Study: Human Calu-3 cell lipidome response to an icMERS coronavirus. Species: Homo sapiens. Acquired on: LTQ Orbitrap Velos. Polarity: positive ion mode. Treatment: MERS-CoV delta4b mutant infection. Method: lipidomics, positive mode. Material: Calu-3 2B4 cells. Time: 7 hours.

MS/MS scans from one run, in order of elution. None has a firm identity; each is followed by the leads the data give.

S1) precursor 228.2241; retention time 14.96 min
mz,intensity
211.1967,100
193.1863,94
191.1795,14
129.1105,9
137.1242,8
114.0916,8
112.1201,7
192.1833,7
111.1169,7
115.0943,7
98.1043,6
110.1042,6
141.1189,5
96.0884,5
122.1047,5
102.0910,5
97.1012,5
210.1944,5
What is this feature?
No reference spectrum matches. No formula scored well. Losses from the precursor: NH3 to 211.1967, H2O + NH3 to 193.1863.

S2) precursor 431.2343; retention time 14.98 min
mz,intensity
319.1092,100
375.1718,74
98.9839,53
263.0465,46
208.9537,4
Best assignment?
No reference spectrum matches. Formula candidates: C25H36O4P+, score 0.47. Losses from the precursor: C4H8 to 375.1718.

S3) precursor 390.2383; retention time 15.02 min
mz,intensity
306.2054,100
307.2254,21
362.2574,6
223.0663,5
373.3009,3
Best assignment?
Best ion formula, uncertain: C21H32N3O4+. This scan alone may not settle the call. (p = 0.85)

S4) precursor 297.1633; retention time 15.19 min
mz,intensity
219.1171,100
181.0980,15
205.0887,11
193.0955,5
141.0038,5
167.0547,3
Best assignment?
Ion formula C23H21+; adduct and structure open. This scan alone may not settle the call. (p = 0.93)

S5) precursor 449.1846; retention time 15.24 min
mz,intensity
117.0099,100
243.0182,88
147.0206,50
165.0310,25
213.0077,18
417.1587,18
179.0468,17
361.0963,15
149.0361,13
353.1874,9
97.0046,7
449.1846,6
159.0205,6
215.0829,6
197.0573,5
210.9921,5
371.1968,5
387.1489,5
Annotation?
Best ion formula, uncertain: C20H35O7P2+. (p = 0.58)

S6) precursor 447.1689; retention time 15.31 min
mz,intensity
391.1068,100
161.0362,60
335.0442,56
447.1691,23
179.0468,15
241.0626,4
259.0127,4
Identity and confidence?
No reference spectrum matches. Formula candidates: C20H33O7P2+, score 0.41; C25H29NaO4P+, score 0.10. Losses from the precursor: C4H8 to 391.1068.

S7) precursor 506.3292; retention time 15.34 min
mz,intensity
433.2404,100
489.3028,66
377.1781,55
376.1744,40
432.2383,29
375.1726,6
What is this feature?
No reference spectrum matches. Formula candidates: C29H48NO4S+, score 0.53; C32H45ClN3+, score 0.13. If C29H48NO4S+: main product ions: 489.3028 C29H45O4S+, 433.2404 C25H37O4S+, 377.1781 C21H29O4S+. Losses from the precursor: NH3 to 489.3028.

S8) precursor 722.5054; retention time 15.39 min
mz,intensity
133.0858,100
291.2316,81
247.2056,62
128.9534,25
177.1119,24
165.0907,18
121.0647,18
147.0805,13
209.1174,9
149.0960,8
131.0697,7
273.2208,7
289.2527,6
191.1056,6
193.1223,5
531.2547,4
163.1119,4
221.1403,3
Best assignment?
[M+NH4]+ of C37H68O12; a weak lead is CCCCCCCCCc1ccc(OCCOCCOCCOCCOCCOCCOCCOCCOCCOCCOCCO)cc1 or something close to it. (p = 0.53).
Ranked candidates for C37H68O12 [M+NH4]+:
0.39 CCCCCCCCCc1ccc(OCCOCCOCCOCCOCCOCCOCCOCCOCCOCCOCCO)cc1
0.05 CCCCCCC(C)(C)c1ccc(OCCOCCOCCOCCOCCOCCOCCOCCOCCOCCOCCO)cc1
0.05 CCC(C)CCC(CC)c1ccc(OCCOCCOCCOCCOCCOCCOCCOCCOCCOCCOCCO)cc1
0.04 CCCCCC(C)(CC)c1ccc(OCCOCCOCCOCCOCCOCCOCCOCCOCCOCCOCCO)cc1
0.47 not listed

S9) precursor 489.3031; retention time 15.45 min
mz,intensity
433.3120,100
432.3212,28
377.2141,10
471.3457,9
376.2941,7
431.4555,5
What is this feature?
Best ion formula, uncertain: C29H44O4P+. What was isolated is the M+2 isotope of that ion.

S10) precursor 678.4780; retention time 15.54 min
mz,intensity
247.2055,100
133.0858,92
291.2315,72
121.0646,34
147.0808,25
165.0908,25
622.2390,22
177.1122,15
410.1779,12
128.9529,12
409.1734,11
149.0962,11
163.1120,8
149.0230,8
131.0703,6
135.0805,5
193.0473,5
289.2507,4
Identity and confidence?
Peaks explained: 291.2315 C19H31O2+, 247.2055 C17H27O+, 133.0858 C6H13O3+, 121.0646 C8H9O+. [M+NH4]+ of C35H64O11; a weak lead is CCCCCCCCCc1ccc(OCCOCCOCCOCCOCCOCCOCCOCCOCCOCCO)cc1 or something close to it. (p = 0.52).
Ranked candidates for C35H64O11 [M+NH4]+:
0.34 CCCCCCCCCc1ccc(OCCOCCOCCOCCOCCOCCOCCOCCOCCOCCO)cc1
0.06 CC(C)CC(C)CC(C)c1ccc(OCCOCCOCCOCCOCCOCCOCCOCCOCCOCCO)cc1
0.06 CCC(C)CCC(CC)c1ccc(OCCOCCOCCOCCOCCOCCOCCOCCOCCOCCO)cc1
0.04 CCCCCCC(C)(C)c1ccc(OCCOCCOCCOCCOCCOCCOCCOCCOCCOCCO)cc1
0.03 CC(C)CCCCCCc1ccc(OCCOCCOCCOCCOCCOCCOCCOCCOCCOCCO)cc1
0.47 not listed

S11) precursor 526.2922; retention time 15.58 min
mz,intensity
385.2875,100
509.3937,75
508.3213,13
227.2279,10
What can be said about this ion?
Best ion formula, uncertain: C27H45NO7P+. This scan alone may not settle the call. (p = 0.70)

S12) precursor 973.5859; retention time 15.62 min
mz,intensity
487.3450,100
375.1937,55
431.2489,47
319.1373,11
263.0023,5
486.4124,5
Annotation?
Best ion formula, uncertain: C58H87O8P2+. This scan alone may not settle the call. (p = 0.82).
Ranked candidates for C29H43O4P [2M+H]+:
0.30 CC(C)(C)c1cc2c(c(C(C)(C)C)c1)OP(=O)(O)Oc1c(cc(C(C)(C)C)cc1C(C)(C)C)C2
0.70 not listed

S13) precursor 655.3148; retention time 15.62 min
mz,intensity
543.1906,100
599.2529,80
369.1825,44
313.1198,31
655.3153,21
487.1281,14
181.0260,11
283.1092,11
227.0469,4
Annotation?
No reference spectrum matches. Formula candidates: C40H44N2NaO5+, score 0.21. Losses from the precursor: C4H8 to 599.2529.

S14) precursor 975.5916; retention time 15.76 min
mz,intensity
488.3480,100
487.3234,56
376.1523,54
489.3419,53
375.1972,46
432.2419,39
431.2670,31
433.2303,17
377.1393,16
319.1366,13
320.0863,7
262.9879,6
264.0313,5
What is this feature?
Best ion formula, uncertain: C58H87O8P2+. What was isolated is the M+2 isotope of that ion. (p = 0.69)

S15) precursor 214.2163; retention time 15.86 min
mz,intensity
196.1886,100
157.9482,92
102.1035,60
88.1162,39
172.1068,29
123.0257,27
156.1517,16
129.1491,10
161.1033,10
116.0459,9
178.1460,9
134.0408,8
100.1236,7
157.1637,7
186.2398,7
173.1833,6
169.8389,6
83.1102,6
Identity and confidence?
Best ion formula, uncertain: C13H28NO+.

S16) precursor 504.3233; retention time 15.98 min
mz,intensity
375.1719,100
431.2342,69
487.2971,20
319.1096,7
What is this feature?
Best ion formula, uncertain: C29H47NO4P+. (p = 0.59).
Ranked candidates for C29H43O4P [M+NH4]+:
0.47 CC(C)(C)c1cc2c(c(C(C)(C)C)c1)OP(=O)(O)Oc1c(cc(C(C)(C)C)cc1C(C)(C)C)C2
0.53 not listed

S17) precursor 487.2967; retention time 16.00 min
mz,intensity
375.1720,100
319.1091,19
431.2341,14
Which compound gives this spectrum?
Peaks explained: 431.2341 C25H36O4P+, 375.1720 C21H28O4P+, 319.1091 C17H20O4P+. Tentatively CC(C)(C)c1cc2c(c(C(C)(C)C)c1)OP(=O)(O)Oc1c(cc(C(C)(C)C)cc1C(C)(C)C)C2 (C29H43O4P, [M+H]+). (p = 0.54).
Ranked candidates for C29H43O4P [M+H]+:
0.54 CC(C)(C)c1cc2c(c(C(C)(C)C)c1)OP(=O)(O)Oc1c(cc(C(C)(C)C)cc1C(C)(C)C)C2
0.04 CC(C)(C)c1ccc2c(C(C)(C)C)c1Cc1c(C(C)(C)C)ccc(c1C(C)(C)C)OP(=O)(O)O2
0.04 COP1(=O)Oc2c(cc(C(C)(C)C)cc2C(C)(C)C)-c2cc(C(C)(C)C)cc(C(C)(C)C)c2O1
0.04 CC(C)(C)c1cc2c(c(C(C)(C)C)c1)Cc1c(cc(C(C)(C)C)cc1C(C)(C)C)OP(=O)(O)O2
0.34 not listed

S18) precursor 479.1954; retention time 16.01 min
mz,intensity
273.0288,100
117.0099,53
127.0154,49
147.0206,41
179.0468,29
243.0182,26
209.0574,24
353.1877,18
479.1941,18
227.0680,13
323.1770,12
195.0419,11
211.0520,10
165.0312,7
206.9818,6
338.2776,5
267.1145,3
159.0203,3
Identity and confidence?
Ion C21H37O8P2+, likely [M+H]+ of C21H36O8P2; structure open. (p = 0.81).
Ranked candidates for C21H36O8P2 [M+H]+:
0.13 COP(=O)(OC)OCC1(CO)COP(Oc2ccc(C(C)(C)C)cc2C(C)(C)C)OC1 (in silico)
0.87 not listed

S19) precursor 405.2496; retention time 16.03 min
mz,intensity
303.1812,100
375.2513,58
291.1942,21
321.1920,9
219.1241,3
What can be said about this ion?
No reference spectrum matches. Formula candidates: C21H33N4O4+, score 0.09.

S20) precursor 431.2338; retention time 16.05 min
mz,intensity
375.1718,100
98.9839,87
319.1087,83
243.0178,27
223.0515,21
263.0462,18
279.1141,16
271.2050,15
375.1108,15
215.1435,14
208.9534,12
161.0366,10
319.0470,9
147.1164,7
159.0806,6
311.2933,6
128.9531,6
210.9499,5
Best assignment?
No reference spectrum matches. Formula candidates: C25H36O4P+, score 0.23. Losses from the precursor: C4H8 to 375.1718. By mass alone: 147.1164 C11H15+.

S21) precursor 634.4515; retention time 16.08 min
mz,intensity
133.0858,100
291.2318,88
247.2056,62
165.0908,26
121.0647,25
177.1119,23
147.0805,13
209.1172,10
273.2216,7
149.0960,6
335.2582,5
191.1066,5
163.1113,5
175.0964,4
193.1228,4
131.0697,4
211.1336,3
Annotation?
Main product ions: 291.2318 C19H31O2+, 247.2056 C17H27O+, 133.0858 C6H13O3+. Tentatively Nonoxynol-9, CCCCCCCCCc1ccc(OCCOCCOCCOCCOCCOCCOCCOCCOCCO)cc1 (C33H60O10, [M+NH4]+). (p = 0.52).
Ranked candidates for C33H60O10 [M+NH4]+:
0.52 Nonoxynol-9, CCCCCCCCCc1ccc(OCCOCCOCCOCCOCCOCCOCCOCCOCCO)cc1
0.07 CCC(C)CCC(CC)c1ccc(OCCOCCOCCOCCOCCOCCOCCOCCOCCO)cc1
0.06 CCC(C)CC(C)(CC)c1ccc(OCCOCCOCCOCCOCCOCCOCCOCCOCCO)cc1
0.05 CCCCCCC(C)(C)c1ccc(OCCOCCOCCOCCOCCOCCOCCOCCOCCO)cc1
0.30 not listed

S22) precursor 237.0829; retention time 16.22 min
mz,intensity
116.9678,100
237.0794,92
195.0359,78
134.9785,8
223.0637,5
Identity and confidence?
Reads as calcium adduct ion (CaC8H21O3S+). (p = 0.93)

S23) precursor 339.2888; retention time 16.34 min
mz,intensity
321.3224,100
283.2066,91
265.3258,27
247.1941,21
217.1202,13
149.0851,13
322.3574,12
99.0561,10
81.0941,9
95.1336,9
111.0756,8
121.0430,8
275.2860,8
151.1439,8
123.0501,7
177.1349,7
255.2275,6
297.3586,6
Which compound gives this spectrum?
Ion formula C21H39O3+; adduct and structure open. This scan alone may not settle the call. Much of the strong signal is not assigned to this ion.

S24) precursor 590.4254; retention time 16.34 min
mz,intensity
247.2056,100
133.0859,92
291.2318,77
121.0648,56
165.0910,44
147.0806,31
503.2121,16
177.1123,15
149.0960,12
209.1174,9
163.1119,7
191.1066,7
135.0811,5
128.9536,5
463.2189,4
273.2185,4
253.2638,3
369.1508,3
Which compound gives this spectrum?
Main product ions: 291.2318 C19H31O2+, 247.2056 C17H27O+, 121.0648 C8H9O+. [M+NH4]+ of C31H56O9; a weak lead is CCCCCCCCCc1ccc(OCCOCCOCCOCCOCCOCCOCCOCCO)cc1 or something close to it. (p = 0.52).
Ranked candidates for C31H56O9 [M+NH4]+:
0.48 CCCCCCCCCc1ccc(OCCOCCOCCOCCOCCOCCOCCOCCO)cc1
0.04 CCC(C)CCC(CC)c1ccc(OCCOCCOCCOCCOCCOCCOCCOCCO)cc1
0.04 CCCCCCC(C)(C)c1ccc(OCCOCCOCCOCCOCCOCCOCCOCCO)cc1
0.03 CCCCC(CCCC)c1ccc(OCCOCCOCCOCCOCCOCCOCCOCCO)cc1
0.41 not listed

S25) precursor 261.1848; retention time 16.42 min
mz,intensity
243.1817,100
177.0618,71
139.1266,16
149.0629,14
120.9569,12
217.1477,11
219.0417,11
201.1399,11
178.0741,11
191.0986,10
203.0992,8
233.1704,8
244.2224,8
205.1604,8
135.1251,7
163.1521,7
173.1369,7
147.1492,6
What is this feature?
Ion formula C17H25O2+; adduct and structure open. This scan alone may not settle the call. Much of the strong signal is not assigned to this ion.
